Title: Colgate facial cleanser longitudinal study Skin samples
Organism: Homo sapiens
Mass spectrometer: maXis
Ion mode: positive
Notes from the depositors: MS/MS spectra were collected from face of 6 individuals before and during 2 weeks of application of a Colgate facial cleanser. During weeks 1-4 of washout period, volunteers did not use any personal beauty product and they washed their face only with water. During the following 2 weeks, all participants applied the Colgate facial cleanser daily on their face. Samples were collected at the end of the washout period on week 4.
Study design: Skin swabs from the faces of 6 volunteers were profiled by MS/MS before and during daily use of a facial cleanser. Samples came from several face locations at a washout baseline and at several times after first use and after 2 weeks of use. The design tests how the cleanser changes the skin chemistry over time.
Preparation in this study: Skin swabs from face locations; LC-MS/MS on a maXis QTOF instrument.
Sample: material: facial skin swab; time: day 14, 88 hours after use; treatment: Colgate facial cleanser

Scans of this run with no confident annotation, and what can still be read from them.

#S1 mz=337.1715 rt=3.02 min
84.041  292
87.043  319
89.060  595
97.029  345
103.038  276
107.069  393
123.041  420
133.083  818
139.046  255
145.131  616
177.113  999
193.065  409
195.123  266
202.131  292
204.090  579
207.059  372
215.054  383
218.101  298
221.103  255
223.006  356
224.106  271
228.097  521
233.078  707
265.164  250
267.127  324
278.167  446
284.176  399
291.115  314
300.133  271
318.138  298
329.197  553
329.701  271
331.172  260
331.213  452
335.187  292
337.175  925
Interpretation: Low-mass fragments fit 107.069 C4H11O3+, 103.038 C4H7O3+, 89.060 C4H9O2+, 87.043 C4H7O2+.

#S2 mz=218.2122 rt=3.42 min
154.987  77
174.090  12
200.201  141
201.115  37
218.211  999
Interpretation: Best ion formula, uncertain: C12H28NO2+.

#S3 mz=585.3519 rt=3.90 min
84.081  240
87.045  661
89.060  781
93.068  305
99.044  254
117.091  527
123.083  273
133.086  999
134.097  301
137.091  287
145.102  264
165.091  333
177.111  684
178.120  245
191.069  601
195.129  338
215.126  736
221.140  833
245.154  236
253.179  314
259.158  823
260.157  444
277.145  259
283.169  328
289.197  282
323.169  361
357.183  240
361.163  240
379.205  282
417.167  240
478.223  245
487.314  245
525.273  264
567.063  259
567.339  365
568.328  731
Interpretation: Neutral losses: NH3 to 568.328. Low-mass fragments fit 145.102 C11H13+, 134.097 C9H12N+, 89.060 C4H9O2+, 87.045 C4H7O2+, 84.081 C5H10N+. Formula candidates: C28H49N4O9+, score 0.19.

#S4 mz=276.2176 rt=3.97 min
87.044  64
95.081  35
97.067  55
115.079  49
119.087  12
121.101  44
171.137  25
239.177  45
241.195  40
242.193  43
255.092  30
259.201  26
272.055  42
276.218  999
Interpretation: Low-mass fragments fit 87.044 C4H7O2+.

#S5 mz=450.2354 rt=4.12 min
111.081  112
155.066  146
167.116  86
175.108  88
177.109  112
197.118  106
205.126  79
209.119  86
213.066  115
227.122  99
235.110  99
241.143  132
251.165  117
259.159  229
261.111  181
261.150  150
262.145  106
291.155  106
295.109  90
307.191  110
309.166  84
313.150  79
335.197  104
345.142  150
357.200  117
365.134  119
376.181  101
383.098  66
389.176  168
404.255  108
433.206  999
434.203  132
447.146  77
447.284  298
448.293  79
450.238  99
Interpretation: No confident match or formula.

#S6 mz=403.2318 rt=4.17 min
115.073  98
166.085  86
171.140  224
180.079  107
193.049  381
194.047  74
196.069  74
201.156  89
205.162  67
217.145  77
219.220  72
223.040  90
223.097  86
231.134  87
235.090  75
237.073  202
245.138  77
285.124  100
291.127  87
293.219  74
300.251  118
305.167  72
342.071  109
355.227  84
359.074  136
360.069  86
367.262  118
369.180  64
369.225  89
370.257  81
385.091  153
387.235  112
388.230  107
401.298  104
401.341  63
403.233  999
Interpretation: Assigned ions: 245.138 C12H21O5+, 217.145 C11H21O4+, 193.049 C10H9O4+. Best ion formula, uncertain: C20H35O8+.

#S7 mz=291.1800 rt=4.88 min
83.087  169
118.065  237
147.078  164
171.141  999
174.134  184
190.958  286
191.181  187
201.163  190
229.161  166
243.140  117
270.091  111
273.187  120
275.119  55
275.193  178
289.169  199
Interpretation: Low-mass fragments fit 83.087 C6H11+.

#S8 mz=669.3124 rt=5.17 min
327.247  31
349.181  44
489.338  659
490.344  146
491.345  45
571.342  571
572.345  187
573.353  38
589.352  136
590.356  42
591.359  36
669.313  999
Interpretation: Main product ions: 573.353 C26H53O13+, 571.342 C28H52NaO10+, 489.338 C24H50NaO8+. Best ion formula, uncertain: C28H54NaO14S+.
